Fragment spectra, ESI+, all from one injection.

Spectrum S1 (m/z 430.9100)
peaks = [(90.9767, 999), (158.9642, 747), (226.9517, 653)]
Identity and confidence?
Reads as inorganic or metal-containing ion. (p = 0.80). Retention 7.4 min.

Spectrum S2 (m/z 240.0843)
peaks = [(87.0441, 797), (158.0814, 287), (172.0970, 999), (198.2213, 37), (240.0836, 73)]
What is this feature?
Fragments with one fitting formula: 172.0970 C8H14NO3+, 158.0814 C7H12NO3+, 87.0441 C4H7O2+. Candidate ion formulas, none certain: C9H15NNaO5+ (86% of fragment height). Retention 7.5 min.

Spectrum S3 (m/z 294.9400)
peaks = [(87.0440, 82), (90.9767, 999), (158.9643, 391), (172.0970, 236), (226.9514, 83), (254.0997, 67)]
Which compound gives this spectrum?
Reads as inorganic or metal-containing ion. (p = 0.80). Retention 7.5 min.

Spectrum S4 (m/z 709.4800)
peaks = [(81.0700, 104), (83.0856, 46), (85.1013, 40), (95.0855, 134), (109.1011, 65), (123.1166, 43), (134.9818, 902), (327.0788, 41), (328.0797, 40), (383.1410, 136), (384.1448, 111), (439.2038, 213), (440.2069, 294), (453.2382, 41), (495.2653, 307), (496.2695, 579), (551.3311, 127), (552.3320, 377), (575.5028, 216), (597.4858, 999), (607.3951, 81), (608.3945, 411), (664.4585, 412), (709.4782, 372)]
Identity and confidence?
Ion formula C38H71NaO8P+; adduct and structure open. Retention 7.6 min.

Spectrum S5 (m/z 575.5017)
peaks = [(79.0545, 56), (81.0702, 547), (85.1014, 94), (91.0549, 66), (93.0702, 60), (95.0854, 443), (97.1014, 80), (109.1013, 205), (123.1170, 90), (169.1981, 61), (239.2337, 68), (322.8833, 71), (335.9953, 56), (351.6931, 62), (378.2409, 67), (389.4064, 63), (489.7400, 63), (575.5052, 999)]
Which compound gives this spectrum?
C37H67O4+; most likely C37H68O5 as [M+H-H2O]+. No structure assigned. This scan alone may not settle the call. (p = 0.74). Retention 7.6 min.
Annotated peaks: 575.5052 C37H67O4+ (precursor) | 123.1170 C9H15+ | 109.1013 C8H13+ | 97.1014 C7H13+ | 95.0854 C7H11+ | 93.0702 C7H9+ | 91.0549 C7H7+ | 85.1014 C6H13+ | 81.0702 C6H9+ | 79.0545 C6H7+

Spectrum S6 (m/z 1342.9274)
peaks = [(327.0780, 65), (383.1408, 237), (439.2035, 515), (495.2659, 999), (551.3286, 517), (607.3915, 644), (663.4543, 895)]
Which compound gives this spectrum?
Best ion formula, uncertain: C84H130NO8P2+. This ion alone may not settle the call. Some main peaks are unassigned, so the spectrum may be mixed. Retention 7.6 min.

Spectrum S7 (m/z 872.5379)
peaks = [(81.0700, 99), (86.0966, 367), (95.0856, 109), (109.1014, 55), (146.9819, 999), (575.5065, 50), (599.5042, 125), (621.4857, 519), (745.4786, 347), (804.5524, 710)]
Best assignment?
Fragments with one fitting formula: 109.1014 C8H13+, 95.0856 C7H11+, 86.0966 C5H12N+, 81.0700 C6H9+. Retention 7.7 min.

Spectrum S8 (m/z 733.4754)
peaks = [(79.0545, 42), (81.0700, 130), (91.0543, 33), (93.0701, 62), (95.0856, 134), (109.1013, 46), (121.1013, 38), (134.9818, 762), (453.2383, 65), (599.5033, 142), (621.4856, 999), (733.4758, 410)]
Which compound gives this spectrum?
Best ion formula, uncertain: C40H71NaO8P+. Class: Glycerophospholipids. (p = 0.76). Retention 7.7 min.
Annotated peaks: 733.4758 C40H71NaO8P+ (precursor) | 134.9818 CH5NaO4P+ | 109.1013 C8H13+ | 95.0856 C7H11+ | 93.0701 C7H9+ | 81.0700 C6H9+ | 79.0545 C6H7+

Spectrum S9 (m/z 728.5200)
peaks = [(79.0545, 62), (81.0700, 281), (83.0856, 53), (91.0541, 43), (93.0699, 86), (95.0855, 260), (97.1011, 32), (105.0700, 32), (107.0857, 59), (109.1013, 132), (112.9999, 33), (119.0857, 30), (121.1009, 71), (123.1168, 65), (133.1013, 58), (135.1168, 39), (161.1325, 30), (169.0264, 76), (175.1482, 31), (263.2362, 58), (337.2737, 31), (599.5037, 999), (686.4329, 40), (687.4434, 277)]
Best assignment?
Likely CCCCCC=CCC=CCCCCCCCC(=O)OCC(COP(=O)(O)OC)OC(=O)CCCCCCCC=CCC=CCCCCC or a close isomer (C40H71O8P, [M+NH4]+). Class: Glycerophospholipids. (p = 0.74). Retention 7.7 min.
Annotated peaks: 599.5037 C39H67O4+ | 263.2362 C18H31O+ | 169.0264 C4H10O5P+ | 133.1013 C10H13+ | 123.1168 C9H15+ | 121.1009 C9H13+ | 109.1013 C8H13+ | 107.0857 C8H11+ | 95.0855 C7H11+ | 93.0699 C7H9+ | 91.0541 C7H7+ | 83.0856 C6H11+ | 81.0700 C6H9+ | 79.0545 C6H7+
Possible structures for C40H71O8P [M+NH4]+ (probability): 74% CCCCCC=CCC=CCCCCCCCC(=O)OCC(COP(=O)(O)OC)OC(=O)CCCCCCCC=CCC=CCCCCC | 3% CCC=CCC=CCC=CCCCCCCCCCC(=O)OC(COC(=O)CCCCCCCC=CCCCCCC)COP(=O)(O)OC | 23% something else

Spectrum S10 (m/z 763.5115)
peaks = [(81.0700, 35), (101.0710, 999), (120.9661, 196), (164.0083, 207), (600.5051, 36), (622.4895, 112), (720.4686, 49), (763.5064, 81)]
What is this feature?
Best ion formula, uncertain: C41H74NNaO8P+. What was isolated is the M+1 isotope of that ion. Retention 7.7 min.

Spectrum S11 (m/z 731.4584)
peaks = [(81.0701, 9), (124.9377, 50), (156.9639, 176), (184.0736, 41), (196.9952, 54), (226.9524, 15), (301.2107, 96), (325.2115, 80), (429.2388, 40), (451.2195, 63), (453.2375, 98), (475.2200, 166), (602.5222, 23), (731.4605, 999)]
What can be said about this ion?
Best ion formula, uncertain: C40H69NaO8P+. This scan alone may not settle the call. Retention 7.7 min.

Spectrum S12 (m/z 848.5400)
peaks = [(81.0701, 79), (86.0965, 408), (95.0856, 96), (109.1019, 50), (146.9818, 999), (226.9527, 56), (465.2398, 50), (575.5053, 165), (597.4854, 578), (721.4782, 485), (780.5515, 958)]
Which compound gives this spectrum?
Fragments with one fitting formula: 95.0856 C7H11+, 86.0965 C5H12N+, 81.0701 C6H9+. Commonly read as 86.0965 (leucine or isoleucine immonium), though other structures fit. Retention 7.7 min.

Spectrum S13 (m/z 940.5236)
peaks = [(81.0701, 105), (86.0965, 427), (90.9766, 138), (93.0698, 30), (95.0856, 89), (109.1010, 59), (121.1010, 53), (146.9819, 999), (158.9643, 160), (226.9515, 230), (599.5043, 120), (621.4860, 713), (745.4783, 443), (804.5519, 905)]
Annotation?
Fragments with one fitting formula: 121.1010 C9H13+, 109.1010 C8H13+, 95.0856 C7H11+, 86.0965 C5H12N+, 81.0701 C6H9+. Commonly read as 86.0965 (leucine or isoleucine immonium), though other structures fit. Retention 7.7 min.

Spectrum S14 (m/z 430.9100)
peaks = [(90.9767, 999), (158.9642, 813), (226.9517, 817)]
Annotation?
Reads as inorganic or metal-containing ion. (p = 0.80). Retention 7.7 min.

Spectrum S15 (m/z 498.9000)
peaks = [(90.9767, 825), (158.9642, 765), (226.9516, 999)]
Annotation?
Reads as salt cluster ion (C7H3O10F6Na6+). (p = 0.96). Retention 7.7 min.

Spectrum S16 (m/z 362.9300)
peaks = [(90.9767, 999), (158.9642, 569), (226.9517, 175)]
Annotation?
Reads as salt cluster ion (C2H9O10SNa6+). (p = 0.97). Retention 7.7 min.

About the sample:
Source: Zea mays, Bacillus subtilis
Instrument: Q-Exactive
Preparation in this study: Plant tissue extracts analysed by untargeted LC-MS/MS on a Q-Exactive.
Material: root
Time: time point T2
Study: Corn Time Laps II
